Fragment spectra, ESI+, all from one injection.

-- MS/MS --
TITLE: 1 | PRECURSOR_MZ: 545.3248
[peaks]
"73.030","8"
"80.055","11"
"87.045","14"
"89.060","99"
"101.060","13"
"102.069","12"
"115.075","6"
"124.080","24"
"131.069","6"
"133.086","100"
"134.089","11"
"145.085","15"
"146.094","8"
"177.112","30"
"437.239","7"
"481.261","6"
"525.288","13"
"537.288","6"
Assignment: Low-mass fragments fit 133.086 C6H13O3+, 101.060 C5H9O2+. No confident formula. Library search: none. Observed at 4.4 min.

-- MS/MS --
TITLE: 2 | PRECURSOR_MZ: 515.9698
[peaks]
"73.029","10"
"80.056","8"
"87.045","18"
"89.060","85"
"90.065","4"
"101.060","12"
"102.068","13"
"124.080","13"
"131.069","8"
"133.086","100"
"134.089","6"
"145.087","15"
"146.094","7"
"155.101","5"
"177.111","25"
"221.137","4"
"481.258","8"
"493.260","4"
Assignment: Low-mass fragments fit 133.086 C6H13O3+, 101.060 C5H9O2+. No confident formula. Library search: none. Observed at 4.3 min.

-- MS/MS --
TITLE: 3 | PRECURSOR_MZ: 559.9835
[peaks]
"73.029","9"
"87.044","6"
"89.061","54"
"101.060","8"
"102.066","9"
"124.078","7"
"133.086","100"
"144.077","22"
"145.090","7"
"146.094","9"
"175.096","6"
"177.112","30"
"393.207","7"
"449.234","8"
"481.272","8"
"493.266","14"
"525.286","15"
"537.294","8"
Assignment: Low-mass fragments fit 144.077 C5H10N3O2+, 133.086 C6H13O3+, 102.066 C3H8N3O+, 101.060 C5H9O2+, 87.044 C4H7O2+. No confident formula. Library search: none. Observed at 4.4 min.

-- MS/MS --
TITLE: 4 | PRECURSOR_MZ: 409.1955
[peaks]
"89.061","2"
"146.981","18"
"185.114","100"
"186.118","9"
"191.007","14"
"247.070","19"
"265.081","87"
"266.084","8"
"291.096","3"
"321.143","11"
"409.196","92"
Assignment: [M+Na]+ of C16H35O8P; best candidate, uncertain: bis[2-(2-butoxyethoxy)ethyl] hydrogen phosphate, CCCCOCCOCCOP(=O)(O)OCCOCCOCCCC. Class: Organic phosphoric acids and derivatives. Estimated probability 0.69. Observed at 4.4 min.
Ranked candidates for C16H35O8P [M+Na]+: bis[2-(2-butoxyethoxy)ethyl] hydrogen phosphate, CCCCOCCOCCOP(=O)(O)OCCOCCOCCCC, p=0.69; none of these, p=0.31
Peaks: m/z 409.196 C16H35NaO8P+ (precursor); m/z 321.143 C12H27NaO6P+; m/z 265.081 C8H19NaO6P+; m/z 247.070 C8H17NaO5P+; m/z 191.007 C4H9NaO5P+; m/z 185.114 C8H18NaO3+; m/z 146.981 C2H5NaO4P+

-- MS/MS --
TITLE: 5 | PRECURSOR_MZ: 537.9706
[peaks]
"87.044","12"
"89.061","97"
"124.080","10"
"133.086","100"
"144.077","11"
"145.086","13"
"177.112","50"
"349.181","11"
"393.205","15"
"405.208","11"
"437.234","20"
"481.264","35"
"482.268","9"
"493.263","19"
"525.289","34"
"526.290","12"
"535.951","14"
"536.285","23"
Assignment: Low-mass fragments fit 145.086 C7H13O3+, 144.077 C5H10N3O2+, 133.086 C6H13O3+, 87.044 C4H7O2+. No confident formula. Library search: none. Observed at 4.4 min.

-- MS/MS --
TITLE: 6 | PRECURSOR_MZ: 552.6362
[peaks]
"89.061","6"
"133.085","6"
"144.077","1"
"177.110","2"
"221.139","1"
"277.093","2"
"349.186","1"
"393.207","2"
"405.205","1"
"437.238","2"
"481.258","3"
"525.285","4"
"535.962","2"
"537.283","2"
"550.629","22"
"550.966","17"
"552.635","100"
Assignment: Low-mass fragments fit 144.077 C5H10N3O2+, 133.085 C6H13O3+. No confident formula. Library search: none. Observed at 4.4 min.

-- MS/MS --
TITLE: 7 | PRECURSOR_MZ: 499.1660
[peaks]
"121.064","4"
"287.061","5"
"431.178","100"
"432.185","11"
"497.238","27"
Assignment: Tentative formulas, best first: C27H28N2NaO4S+ (score 0.09, explains 77%). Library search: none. Observed at 4.5 min.

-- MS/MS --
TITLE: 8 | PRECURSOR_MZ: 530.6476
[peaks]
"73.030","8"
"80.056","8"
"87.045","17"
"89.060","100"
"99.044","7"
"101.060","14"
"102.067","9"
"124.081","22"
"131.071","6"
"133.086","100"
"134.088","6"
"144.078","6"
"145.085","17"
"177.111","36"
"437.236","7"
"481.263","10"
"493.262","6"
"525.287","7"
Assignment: Low-mass fragments fit 145.085 C7H13O3+, 133.086 C6H13O3+, 131.071 C6H11O3+, 99.044 C5H7O2+. No confident formula. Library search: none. Observed at 4.4 min.

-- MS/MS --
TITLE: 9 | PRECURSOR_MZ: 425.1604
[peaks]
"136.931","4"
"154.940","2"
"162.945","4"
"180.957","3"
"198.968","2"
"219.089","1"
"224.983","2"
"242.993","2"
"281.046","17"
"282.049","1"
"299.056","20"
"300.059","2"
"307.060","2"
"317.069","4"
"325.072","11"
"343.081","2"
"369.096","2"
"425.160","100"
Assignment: Reads as metal adduct ion. Estimated probability 0.51. Observed at 4.4 min.

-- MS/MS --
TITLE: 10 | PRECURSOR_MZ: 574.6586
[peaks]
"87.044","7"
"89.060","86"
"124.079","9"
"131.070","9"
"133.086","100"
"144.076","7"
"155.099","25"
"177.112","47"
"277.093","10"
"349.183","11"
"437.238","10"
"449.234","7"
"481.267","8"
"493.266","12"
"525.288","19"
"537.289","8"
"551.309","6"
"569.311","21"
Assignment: Low-mass fragments fit 144.076 C5H10N3O2+, 133.086 C6H13O3+, 131.070 C6H11O3+, 89.060 C4H9O2+, 87.044 C4H7O2+. No confident formula. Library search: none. Observed at 4.4 min.

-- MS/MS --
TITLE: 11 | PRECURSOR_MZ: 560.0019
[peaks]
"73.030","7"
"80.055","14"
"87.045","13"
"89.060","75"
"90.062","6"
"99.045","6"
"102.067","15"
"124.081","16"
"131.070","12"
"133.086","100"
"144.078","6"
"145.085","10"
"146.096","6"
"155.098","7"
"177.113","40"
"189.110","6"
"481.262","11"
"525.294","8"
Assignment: Low-mass fragments fit 146.096 C10H12N+, 133.086 C6H13O3+, 131.070 C6H11O3+. No confident formula. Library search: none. Observed at 4.4 min.

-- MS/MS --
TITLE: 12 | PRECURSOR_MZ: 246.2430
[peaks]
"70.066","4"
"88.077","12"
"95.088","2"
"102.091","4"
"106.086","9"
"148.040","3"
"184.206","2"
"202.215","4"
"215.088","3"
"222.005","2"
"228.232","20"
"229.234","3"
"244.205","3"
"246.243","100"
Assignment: Ion formula C14H32NO2+; adduct and structure open. This scan alone may not settle the call. Estimated probability 0.98. Observed at 4.6 min.
Peaks: m/z 246.243 C14H32NO2+ (precursor); m/z 228.232 C14H30NO+; m/z 184.206 C12H26N+

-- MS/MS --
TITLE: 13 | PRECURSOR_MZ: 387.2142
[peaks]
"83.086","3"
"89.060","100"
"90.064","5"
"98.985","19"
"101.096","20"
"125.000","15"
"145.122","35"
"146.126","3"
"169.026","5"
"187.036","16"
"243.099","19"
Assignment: [M+H]+ of C16H35O8P, probably bis[2-(2-butoxyethoxy)ethyl] hydrogen phosphate, CCCCOCCOCCOP(=O)(O)OCCOCCOCCCC. Class: Organic phosphoric acids and derivatives. Estimated probability 0.70. Observed at 4.5 min.
Ranked candidates for C16H35O8P [M+H]+: bis[2-(2-butoxyethoxy)ethyl] hydrogen phosphate, CCCCOCCOCCOP(=O)(O)OCCOCCOCCCC, p=0.70; none of these, p=0.30
Peaks: m/z 243.099 C8H20O6P+; m/z 187.036 C4H12O6P+; m/z 169.026 C4H10O5P+; m/z 145.122 C8H17O2+; m/z 125.000 C2H6O4P+; m/z 101.096 C6H13O+; m/z 98.985 H4O4P+; m/z 89.060 C4H9O2+

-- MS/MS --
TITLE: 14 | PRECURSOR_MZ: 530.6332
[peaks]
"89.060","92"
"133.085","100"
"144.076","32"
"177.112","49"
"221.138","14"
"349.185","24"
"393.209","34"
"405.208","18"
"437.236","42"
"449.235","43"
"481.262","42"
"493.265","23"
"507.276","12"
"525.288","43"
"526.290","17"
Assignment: Low-mass fragments fit 144.076 C5H10N3O2+, 89.060 C4H9O2+. No confident formula. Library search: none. Observed at 4.3 min.

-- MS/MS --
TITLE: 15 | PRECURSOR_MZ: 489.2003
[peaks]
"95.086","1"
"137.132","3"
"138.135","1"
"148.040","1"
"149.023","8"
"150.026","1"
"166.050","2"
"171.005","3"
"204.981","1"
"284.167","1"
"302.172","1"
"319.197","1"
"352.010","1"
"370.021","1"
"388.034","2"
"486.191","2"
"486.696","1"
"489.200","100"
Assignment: C26H30N2NaO6+; most likely C26H30N2O6 as [M+Na]+. No structure assigned. Another ion of the same compound would help confirm this. Estimated probability 0.87. Observed at 4.8 min.
Peaks: m/z 489.200 C26H30N2NaO6+ (precursor); m/z 302.172 C16H25NNaO3+; m/z 166.050 C8H8NO3+; m/z 149.023 C8H5O3+; m/z 148.040 C8H6NO2+; m/z 137.132 C10H17+; m/z 95.086 C7H11+

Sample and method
Source given for the study: Marine Sediment
Acquired on: impact
Method: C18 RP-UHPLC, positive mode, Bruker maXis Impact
Material: marine reef sediment
Extract: 50% methanol
Data set: SEED Sediment Samples Dec 2018
